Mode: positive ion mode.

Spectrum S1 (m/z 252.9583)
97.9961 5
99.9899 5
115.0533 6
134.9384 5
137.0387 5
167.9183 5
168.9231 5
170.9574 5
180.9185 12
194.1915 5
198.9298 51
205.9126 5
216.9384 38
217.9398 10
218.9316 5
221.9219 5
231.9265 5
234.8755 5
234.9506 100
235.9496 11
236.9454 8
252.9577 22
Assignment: Likely inorganic or metal-containing ion. A better scan would help confirm this. Confidence 0.78. Elutes at 38 s.

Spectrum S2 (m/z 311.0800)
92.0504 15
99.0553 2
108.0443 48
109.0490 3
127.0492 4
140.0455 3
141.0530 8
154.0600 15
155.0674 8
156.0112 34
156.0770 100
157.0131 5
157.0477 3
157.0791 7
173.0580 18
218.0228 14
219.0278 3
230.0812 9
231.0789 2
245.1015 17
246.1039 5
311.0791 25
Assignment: [M+H]+ of C12H14N4O4S, probably Sulfadimethoxine, COc1cc(NS(=O)(=O)c2ccc(N)cc2)nc(OC)n1. Class: Benzene and substituted derivatives. Confidence 0.78. Elutes at 233 s.
Structure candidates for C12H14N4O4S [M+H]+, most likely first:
78% Sulfadimethoxine, COc1cc(NS(=O)(=O)c2ccc(N)cc2)nc(OC)n1
9% sulphamoprine, COc1cc(OC)nc(NS(=O)(=O)c2ccc(N)cc2)n1
5% Sulfadoxine, COc1ncnc(NS(=O)(=O)c2ccc(N)cc2)c1OC
8% other
Peaks:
m/z 311.0791 C12H15N4O4S+ (precursor)
m/z 245.1015 C12H13N4O2+ loss of H2O2S
m/z 218.0228 C6H8N3O4S+ (*S(=O)(=O)Nc1cc(OC)nc(OC)n1)
m/z 156.0770 C6H10N3O2+ (*Nc1cc(OC)nc(OC)n1)
m/z 156.0112 C6H6NO2S+ (*S(=O)(=O)c1ccc(N)cc1)
m/z 154.0600 C6H8N3O2+ (*Nc1cc(OC)nc(OC)n1)
m/z 127.0492 C5H7N2O2+
m/z 108.0443 C6H6NO+
m/z 92.0504 C6H6N+ (*c1ccc(N)cc1)

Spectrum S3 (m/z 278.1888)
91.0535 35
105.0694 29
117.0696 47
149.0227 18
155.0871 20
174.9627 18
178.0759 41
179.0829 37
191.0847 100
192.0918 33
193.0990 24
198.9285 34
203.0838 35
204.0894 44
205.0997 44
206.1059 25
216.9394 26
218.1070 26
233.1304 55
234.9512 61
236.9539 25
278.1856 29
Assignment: Composition C20H24N+; not identified further. A better scan would help confirm this. Some main peaks are unassigned, so the spectrum may be mixed. Elutes at 98 s.

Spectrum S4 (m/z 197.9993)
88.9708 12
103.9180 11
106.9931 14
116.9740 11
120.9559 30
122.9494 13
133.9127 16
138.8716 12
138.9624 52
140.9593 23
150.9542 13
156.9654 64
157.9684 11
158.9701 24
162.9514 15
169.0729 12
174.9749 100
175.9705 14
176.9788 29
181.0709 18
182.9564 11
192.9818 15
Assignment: Likely inorganic or metal-containing ion. A better scan would help confirm this. Confidence 0.75. Elutes at 154 s.

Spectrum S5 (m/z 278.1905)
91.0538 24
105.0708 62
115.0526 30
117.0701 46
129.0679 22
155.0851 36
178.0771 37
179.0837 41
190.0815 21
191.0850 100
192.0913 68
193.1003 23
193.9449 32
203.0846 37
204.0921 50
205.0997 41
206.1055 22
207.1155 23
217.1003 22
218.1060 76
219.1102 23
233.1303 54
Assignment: Composition C20H24N+; not identified further. Some main peaks are unassigned, so the spectrum may be mixed. Elutes at 258 s.

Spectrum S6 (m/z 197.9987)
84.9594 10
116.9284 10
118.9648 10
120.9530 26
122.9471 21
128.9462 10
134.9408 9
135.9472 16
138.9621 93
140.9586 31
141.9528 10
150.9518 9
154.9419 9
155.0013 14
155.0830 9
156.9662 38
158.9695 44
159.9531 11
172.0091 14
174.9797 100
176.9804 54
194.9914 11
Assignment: Likely inorganic or metal-containing ion. A better scan would help confirm this. Confidence 0.73. Elutes at 55 s.

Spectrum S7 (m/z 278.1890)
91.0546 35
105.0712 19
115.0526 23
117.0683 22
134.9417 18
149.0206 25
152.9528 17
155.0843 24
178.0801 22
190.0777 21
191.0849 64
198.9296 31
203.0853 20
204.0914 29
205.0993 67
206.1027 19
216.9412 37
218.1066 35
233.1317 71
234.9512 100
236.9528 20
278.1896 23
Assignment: Composition C20H24N+; not identified further. A better scan would help confirm this. Some main peaks are unassigned, so the spectrum may be mixed. Elutes at 36 s.

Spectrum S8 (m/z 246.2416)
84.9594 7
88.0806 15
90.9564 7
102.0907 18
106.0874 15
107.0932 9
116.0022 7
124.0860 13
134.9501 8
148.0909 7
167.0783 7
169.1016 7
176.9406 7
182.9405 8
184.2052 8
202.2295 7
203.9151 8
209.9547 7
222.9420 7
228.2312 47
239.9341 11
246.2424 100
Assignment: Ion formula probably C14H32NO2+. Elutes at 274 s.

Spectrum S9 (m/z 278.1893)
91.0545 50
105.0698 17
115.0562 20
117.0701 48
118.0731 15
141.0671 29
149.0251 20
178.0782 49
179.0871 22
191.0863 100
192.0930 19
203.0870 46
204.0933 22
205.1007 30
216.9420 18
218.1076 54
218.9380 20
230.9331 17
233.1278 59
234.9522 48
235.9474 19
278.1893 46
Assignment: Composition C20H24N+; not identified further. Elutes at 164 s.

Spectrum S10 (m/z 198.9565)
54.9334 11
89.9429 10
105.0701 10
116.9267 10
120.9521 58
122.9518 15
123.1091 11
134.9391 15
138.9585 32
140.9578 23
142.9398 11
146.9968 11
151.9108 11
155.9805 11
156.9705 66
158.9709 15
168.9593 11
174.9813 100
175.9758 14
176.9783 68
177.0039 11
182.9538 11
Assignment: Likely inorganic or metal-containing ion. A better scan would help confirm this. Confidence 0.69. Elutes at 106 s.

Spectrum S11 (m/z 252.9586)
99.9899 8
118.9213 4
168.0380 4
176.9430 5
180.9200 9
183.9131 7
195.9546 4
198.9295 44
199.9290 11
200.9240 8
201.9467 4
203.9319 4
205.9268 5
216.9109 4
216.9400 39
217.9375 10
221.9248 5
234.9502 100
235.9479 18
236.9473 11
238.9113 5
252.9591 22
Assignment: Likely inorganic or metal-containing ion. Confidence 0.80. Elutes at 72 s.

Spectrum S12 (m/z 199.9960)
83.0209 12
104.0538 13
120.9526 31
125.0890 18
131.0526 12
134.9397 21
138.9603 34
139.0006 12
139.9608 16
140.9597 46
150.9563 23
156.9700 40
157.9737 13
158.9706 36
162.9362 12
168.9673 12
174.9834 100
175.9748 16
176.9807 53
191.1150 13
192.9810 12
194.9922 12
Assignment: Likely inorganic or metal-containing ion. A better scan would help confirm this. Confidence 0.75. Elutes at 112 s.

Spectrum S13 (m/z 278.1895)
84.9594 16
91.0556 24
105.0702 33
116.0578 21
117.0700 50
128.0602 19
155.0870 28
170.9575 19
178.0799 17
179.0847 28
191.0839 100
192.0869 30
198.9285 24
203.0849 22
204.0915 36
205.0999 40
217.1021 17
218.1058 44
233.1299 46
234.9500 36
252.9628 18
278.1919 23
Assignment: Composition C20H24N+; not identified further. A better scan would help confirm this. Some main peaks are unassigned, so the spectrum may be mixed. Elutes at 196 s.

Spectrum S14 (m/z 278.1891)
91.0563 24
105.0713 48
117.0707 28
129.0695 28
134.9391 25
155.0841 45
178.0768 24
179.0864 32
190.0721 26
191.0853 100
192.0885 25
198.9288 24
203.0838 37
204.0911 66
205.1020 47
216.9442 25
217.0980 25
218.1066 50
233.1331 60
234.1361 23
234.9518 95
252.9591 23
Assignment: Composition C20H24N+; not identified further. A better scan would help confirm this. Some main peaks are unassigned, so the spectrum may be mixed. Elutes at 132 s.

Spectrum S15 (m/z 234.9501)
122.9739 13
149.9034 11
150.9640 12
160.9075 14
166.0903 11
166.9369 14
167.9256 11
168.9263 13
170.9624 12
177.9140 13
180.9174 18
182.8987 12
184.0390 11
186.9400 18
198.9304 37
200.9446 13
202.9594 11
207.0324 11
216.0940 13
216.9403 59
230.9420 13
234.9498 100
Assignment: Losses from the precursor: H2O to 216.9403, 3 H2O to 180.9174. Formula: undetermined. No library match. Elutes at 100 s.

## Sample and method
Instrument: maXis
Run details: run type: blank; method: C18 reverse phase, positive ESI LC-MS/MS
